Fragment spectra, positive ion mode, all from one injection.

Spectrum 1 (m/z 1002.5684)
70.0655:100[C4H8N+] 86.0967:25[C5H12N+] 136.0758:49[C8H10NO+] 155.0815:34[C7H11N2O2+] 185.1650:30[C10H21N2O+] 213.1599:21[C11H21N2O2+] 217.1340:32[C13H17N2O+] 229.1550:94[C11H21N2O3+] 286.1776:19 383.2291:40
ID: Ion C52H76N9O11+, likely [M+H]+ of C52H75N9O11; structure open. Retention 7.2 min.

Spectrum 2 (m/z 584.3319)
69.0704:6[C5H9+] 70.0655:10[C4H8N+] 72.0812:7[C4H10N+] 84.0446:9[C4H6NO+] 86.0966:100[C5H12N+] 102.0551:24[C4H8NO2+] 197.1285:27[C10H17N2O2+] 225.1232:9[C11H17N2O3+] 231.1705:9[C11H23N2O3+] 354.1649:10
ID: Ion C27H46N5O9+, likely [M+H]+ of C27H45N5O9; structure open. Retention 7.4 min.
Ranked candidates for C27H45N5O9 [M+H]+: CCC(C)C(NC(=O)C1CCC(=O)N1)C(=O)NC(CCC(=O)O)C(=O)NC(C(=O)NC(C(=O)O)C(C)C)C(C)CC (in silico) (0.15); other (0.85)

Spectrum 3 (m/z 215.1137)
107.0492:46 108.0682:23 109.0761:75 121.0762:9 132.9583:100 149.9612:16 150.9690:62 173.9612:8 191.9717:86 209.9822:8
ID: Small ions: 121.0762 C7H9N2+, 109.0761 C6H9N2+, 107.0492 C7H7O+. Retention 7.4 min.

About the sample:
Species: Bacteroides thetaiotaomicron
Mass spectrometer: Q Exactive
Extract: C18 SPE, methanol-water (1:1)
Strain: VPI-5482
Time: 0 h
Method: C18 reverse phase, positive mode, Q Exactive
Treatment: Fries extract
Medium: PSB
Study: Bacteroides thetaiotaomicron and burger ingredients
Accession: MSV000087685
